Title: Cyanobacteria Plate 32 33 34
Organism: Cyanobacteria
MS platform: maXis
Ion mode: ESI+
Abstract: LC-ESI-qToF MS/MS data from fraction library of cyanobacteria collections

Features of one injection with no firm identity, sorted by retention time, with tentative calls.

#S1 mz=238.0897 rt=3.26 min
major, >20% at m/z 178.069 [C10H12NS+ (C2H4O2 lost)],181.122,220.079 [C12H14NOS+ (H2O lost)],238.090 [C12H16NO2S+ precursor].
moderate, 5-20% at m/z 97.010 [C5H5S+ (C7H11NO2 lost)],107.086 [C8H11+ (C4H5NO2S lost)],121.102 [C9H13+ (C3H3NO2S lost)],135.115,145.100 [C11H13+ (CH3NO2S lost)],149.028,152.053,162.037 [C9H8NS+ (C3H8O2 lost)],163.110,179.072,182.121,192.083 [C11H14NS+ (CH2O2 lost)],221.081.
minor, <5% at m/z 118.065,121.065 [C8H9O+ (C4H7NOS lost)],135.078,137.032,139.074,142.076,144.079,151.024,153.059,154.066 [C11H8N+ (CH8O2S lost)],163.045,166.065,177.059,177.129,184.041,190.067,194.062,219.136,222.077.
Call: Composition C12H16NO2S+; not identified further. Estimated probability 1.00.

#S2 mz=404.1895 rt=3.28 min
major, >20% at m/z 140.052 [C7H10NS+],152.053,166.068,168.048,194.063 [C10H12NOS+],302.120 [C17H20NO2S+ (C5H10O2 lost)],354.153 [C21H24NO2S+ (CH6O2 lost)],356.166 [C21H26NO2S+ (CH4O2 lost)],372.163 [C21H26NO3S+ (CH4O lost)],374.180 [C21H28NO3S+ (CH2O lost)],386.178 [C22H28NO3S+ (H2O lost)],386.214,388.194,390.209,404.189 [C22H30NO4S+ precursor].
moderate, 5-20% at m/z 97.011 [C5H5S+],105.069 [C8H9+],153.059,154.069 [C8H12NS+],178.067 [C10H12NS+],180.046 [C9H10NOS+],182.065,184.042 [C8H10NO2S+],190.068 [C11H12NS+],205.121 [C13H17O2+ (C9H13NO2S lost)],208.080 [C11H14NOS+ (C11H16O3 lost)],216.087,232.080 [C13H14NOS+ (C9H16O3 lost)],248.075 [C13H14NO2S+ (C9H16O2 lost)],284.109 [C17H18NOS+ (C5H12O3 lost)],338.158 [C21H24NOS+ (CH6O3 lost)],355.154,370.184,372.195,374.214,387.180.
Call: Ion formula probably C22H30NO4S+. Estimated probability 0.75.

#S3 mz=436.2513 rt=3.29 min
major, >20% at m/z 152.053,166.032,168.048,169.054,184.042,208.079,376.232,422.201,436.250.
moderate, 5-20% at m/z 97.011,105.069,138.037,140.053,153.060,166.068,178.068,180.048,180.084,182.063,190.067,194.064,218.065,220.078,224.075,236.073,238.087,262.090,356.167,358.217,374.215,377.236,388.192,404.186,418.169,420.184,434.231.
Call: Candidate ion formulas, none certain: C24H38NO4S+ 0.78. Top candidate: [M+H]+ of C24H37NO4S. Assuming C24H38NO4S+: fragment formulas: 388.192 C22H30NO3S+, 376.232 C22H34NO2S+, 374.215 C22H32NO2S+, 356.167 C21H26NO2S+, 262.090 C14H16NO2S+, 238.087 C15H12NO2+, 236.073 C12H14NO2S+, 224.075 C11H14NO2S+, 220.078 C12H14NOS+, 218.065 C12H12NOS+, 208.079 C11H14NOS+, 194.064 C10H12NOS+, 190.067 C11H12NS+, 184.042 C8H10NO2S+, 182.063 C9H12NOS+, 180.084 C10H14NS+, 180.048 C9H10NOS+, 178.068 C10H12NS+, 166.032 C8H8NOS+, 140.053 C7H10NS+, 138.037 C7H8NS+, 105.069 C8H9+, 97.011 C5H5S+.

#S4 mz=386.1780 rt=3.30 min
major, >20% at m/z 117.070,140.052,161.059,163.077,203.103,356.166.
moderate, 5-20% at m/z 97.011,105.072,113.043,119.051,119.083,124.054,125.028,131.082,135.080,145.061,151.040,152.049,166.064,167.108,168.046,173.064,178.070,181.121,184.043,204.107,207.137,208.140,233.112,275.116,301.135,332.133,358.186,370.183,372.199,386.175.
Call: Ion formula probably C22H28NO3S+. Another ion of the same compound would help confirm this.

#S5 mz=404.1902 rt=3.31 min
major, >20% at m/z 152.052,168.047,194.063 [C10H12NOS+],208.079 [C11H14NOS+ (C11H16O3 lost)],354.151 [C21H24NO2S+ (CH6O2 lost)],372.163 [C21H26NO3S+ (CH4O lost)],386.178 [C22H28NO3S+ (H2O lost)],388.192,390.210,404.190 [C22H30NO4S+ precursor].
moderate, 5-20% at m/z 115.053,129.070 [C10H9+],140.052 [C7H10NS+],141.064,153.059,154.067,161.096 [C11H13O+],166.068,178.068 [C10H12NS+],180.047 [C9H10NOS+],182.064 [C9H12NOS+],190.068 [C11H12NS+],205.123 [C13H17O2+ (C9H13NO2S lost)],216.085 [C13H14NS+ (C9H16O4 lost)],232.078 [C13H14NOS+ (C9H16O3 lost)],236.074 [C12H14NO2S+ (C10H16O2 lost)],248.075 [C13H14NO2S+ (C9H16O2 lost)],302.120 [C17H20NO2S+ (C5H10O2 lost)],338.156 [C21H24NOS+ (CH6O3 lost)],340.172 [C21H26NOS+ (CH2O2 + H2O lost)],355.154,356.167 [C21H26NO2S+ (CH4O2 lost)],358.182 [C21H28NO2S+ (CH2O2 lost)],373.165,374.177 [C21H28NO3S+ (CH2O lost)],387.181.
Call: Ion formula probably C22H30NO4S+. Estimated probability 0.75.

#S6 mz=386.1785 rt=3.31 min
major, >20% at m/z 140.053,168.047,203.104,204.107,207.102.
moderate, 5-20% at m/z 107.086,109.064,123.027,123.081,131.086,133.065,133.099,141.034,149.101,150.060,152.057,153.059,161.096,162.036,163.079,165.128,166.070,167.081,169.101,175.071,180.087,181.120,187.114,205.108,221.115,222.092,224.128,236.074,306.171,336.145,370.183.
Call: Ion formula probably C22H28NO3S+. Another ion of the same compound would help confirm this.

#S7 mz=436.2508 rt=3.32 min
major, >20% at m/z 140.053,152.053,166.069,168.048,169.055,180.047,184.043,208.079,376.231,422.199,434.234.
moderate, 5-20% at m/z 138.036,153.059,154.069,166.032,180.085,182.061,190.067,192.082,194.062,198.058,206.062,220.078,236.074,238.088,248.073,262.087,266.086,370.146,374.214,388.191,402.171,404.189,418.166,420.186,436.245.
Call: Losses from the precursor: C2H4O2 to 376.231. Candidate ion formulas, none certain: C24H38NO4S+ 0.39.

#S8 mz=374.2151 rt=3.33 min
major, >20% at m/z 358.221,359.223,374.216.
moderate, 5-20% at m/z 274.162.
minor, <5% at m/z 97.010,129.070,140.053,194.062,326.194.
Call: Candidate ion formulas, none certain: C22H32NO2S+ 0.72. Top candidate: [M+H]+ of C22H31NO2S.

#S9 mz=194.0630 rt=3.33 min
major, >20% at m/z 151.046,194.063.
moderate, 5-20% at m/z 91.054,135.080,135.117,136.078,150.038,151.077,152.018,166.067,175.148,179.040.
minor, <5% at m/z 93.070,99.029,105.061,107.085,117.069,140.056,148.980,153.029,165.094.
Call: Low-mass fragments fit 117.069 C9H9+, 107.085 C8H11+, 93.070 C7H9+, 91.054 C7H7+. Commonly read as 91.054 (benzyl or tropylium), though other structures fit.

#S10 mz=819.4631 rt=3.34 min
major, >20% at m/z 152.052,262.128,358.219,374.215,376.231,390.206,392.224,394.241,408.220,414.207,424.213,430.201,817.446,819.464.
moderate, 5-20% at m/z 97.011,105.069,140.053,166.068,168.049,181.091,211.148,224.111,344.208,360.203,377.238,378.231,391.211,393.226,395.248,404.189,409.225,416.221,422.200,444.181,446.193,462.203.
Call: No confident match or formula.

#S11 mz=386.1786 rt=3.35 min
major, >20% at m/z 166.068,192.084 [C11H14NS+ (C11H14O3 lost)],208.079 [C11H14NOS+ (C11H14O2 lost)],262.128,276.142 [C16H22NOS+ (C6H6O2 lost)],356.167 [C21H26NO2S+ (CH2O lost)].
moderate, 5-20% at m/z 91.055 [C7H7+],117.069 [C9H9+],119.085 [C9H11+],121.067,124.020,129.067,131.084,135.079,140.053 [C7H10NS+],141.057 [C10H7N+•],146.095,147.081 [C10H11O+],149.098,150.034,152.056,158.153 [C9H20NO+],163.075 [C10H11O2+],168.047,178.069 [C10H12NS+],179.085 [C14H11+],180.084 [C10H14NS+],181.090 [C7H17O3S+],203.104,204.108,207.102 [C12H15O3+ (C10H13NS lost)],209.084,223.094,370.180,372.201,386.177 [C22H28NO3S+ precursor].
Call: Ion formula probably C22H28NO3S+. Another ion of the same compound would help confirm this. Estimated probability 0.71.

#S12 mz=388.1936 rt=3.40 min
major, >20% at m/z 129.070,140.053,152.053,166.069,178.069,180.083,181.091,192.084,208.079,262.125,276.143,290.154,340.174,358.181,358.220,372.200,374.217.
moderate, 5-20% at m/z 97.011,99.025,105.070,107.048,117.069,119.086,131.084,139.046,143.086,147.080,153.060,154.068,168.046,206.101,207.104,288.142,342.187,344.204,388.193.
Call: Losses from the precursor: CH2O to 358.181, CO2 to 344.204, CH2O2 to 342.187. Low-mass fragments fit 143.086 C11H11+, 129.070 C10H9+, 119.086 C9H11+, 105.070 C8H9+.

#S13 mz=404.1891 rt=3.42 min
major, >20% at m/z 140.052 [C7H10NS+],152.052,153.060,154.068 [C8H12NS+],168.048,194.064 [C10H12NOS+],208.079 [C11H14NOS+ (C11H16O3 lost)],236.072,304.136 [C17H22NO2S+ (C5H8O2 lost)],338.158 [C21H24NOS+ (CH6O3 lost)],354.151 [C21H24NO2S+ (CH6O2 lost)],356.168 [C21H26NO2S+ (CH4O2 lost)],386.178 [C22H28NO3S+ (H2O lost)],388.194,390.210,404.188 [C22H30NO4S+ precursor].
moderate, 5-20% at m/z 107.049 [C7H7O+],161.095 [C11H13O+],166.069,178.069 [C10H12NS+],180.047 [C9H10NOS+],180.084 [C10H14NS+],182.064 [C9H12NOS+],209.082,216.084 [C13H14NS+ (C9H16O4 lost)],232.079 [C13H14NOS+ (C9H16O3 lost)],238.088 [C12H16NO2S+ (C10H14O2 lost)],302.119 [C17H20NO2S+ (C5H10O2 lost)],340.171 [C21H26NOS+ (CH2O2 + H2O lost)],355.152,357.170,358.182 [C21H28NO2S+ (CH2O2 lost)],370.183,372.161 [C21H26NO3S+ (CH4O lost)],372.197,374.178 [C21H28NO3S+ (CH2O lost)].
Call: Ion formula probably C22H30NO4S+. Estimated probability 0.75.

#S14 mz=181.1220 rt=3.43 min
major, >20% at m/z 181.122 [C11H17O2+ precursor].
moderate, 5-20% at m/z 107.085 [C8H11+ (C3H6O2 lost)],121.102 [C9H13+ (C2H4O2 lost)],135.116 [C10H15+ (CH2O2 lost)],145.100 [C11H13+ (2 H2O lost)],163.112 [C11H15O+ (H2O lost)].
minor, <5% at m/z 91.054 [C7H7+ (C4H10O2 lost)],93.070 [C7H9+ (C4H8O2 lost)],95.083,98.004,101.002,105.069 [C8H9+ (C3H8O2 lost)],106.073,108.087,111.081 [C7H11O+ (C4H6O lost)],112.085,117.069 [C9H9+ (C2H8O2 lost)],119.085 [C9H11+ (C2H6O2 lost)],120.091,121.065 [C8H9O+ (C3H8O lost)],123.080 [C8H11O+ (C3H6O lost)],124.083,130.077 [C10H10+•],133.103,135.083,137.094,137.127,139.073,146.106,147.092,153.126,164.117,165.091 [C10H13O2+ (CH4 lost)],179.107,179.142.
Call: Likely Dihydroactinidiolide, CC1(C)CCCC2(C)OC(=O)C=C12 (C11H16O2, [M+H]+). Estimated probability 0.79.
Candidates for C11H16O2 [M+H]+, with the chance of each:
- Dihydroactinidiolide, CC1(C)CCCC2(C)OC(=O)C=C12 79%
- not listed 21%

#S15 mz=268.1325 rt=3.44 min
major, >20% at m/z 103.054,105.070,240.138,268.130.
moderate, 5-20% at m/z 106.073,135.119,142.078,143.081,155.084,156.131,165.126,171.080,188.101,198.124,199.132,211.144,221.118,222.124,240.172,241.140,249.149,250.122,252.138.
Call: Losses from the precursor: CO to 240.138. Candidate ion formulas, none certain: C17H18NO2+ 0.97. Top candidate: [M+H]+ of C17H17NO2. Assuming C17H18NO2+: fragment formulas: 250.122 C17H16NO+, 240.138 C16H18NO+, 171.080 C12H11O+, 105.070 C8H9+, 103.054 C8H7+.

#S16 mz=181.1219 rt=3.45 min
major, >20% at m/z 181.122 [C11H17O2+ precursor].
moderate, 5-20% at m/z 105.069,107.085 [C8H11+ (C3H6O2 lost)],135.117 [C10H15+ (CH2O2 lost)],163.111 [C11H15O+ (H2O lost)].
minor, <5% at m/z 91.057,93.069 [C7H9+ (C4H8O2 lost)],94.074,95.085 [C7H11+ (C4H6O2 lost)],103.056,104.059,107.049 [C7H7O+ (C4H10O lost)],108.087,109.103,121.065 [C8H9O+ (C3H8O lost)],121.101 [C9H13+ (C2H4O2 lost)],122.103,123.082,124.088,125.057,130.076,133.101 [C10H13+ (CH4O2 lost)],137.096 [C9H13O+ (C2H4O lost)],137.129,138.101,139.077,140.081,143.081,145.103,149.062,161.095,161.136,164.115,165.116,166.029,179.108.
Call: Likely Dihydroactinidiolide, CC1(C)CCCC2(C)OC(=O)C=C12 (C11H16O2, [M+H]+). Estimated probability 0.70.
Candidates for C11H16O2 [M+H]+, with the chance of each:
- Dihydroactinidiolide, CC1(C)CCCC2(C)OC(=O)C=C12 70%
- 3,6,6-trimethyl-4,5,7,7a-tetrahydro-1-benzofuran-2-one, CC1=C2CCC(C)(C)CC2OC1=O 6%
- 3,4-dimethyl-1-oxaspiro[4.5]dec-3-en-2-one, CC1=C(C)C2(CCCCC2)OC1=O 5%
- not listed 19%
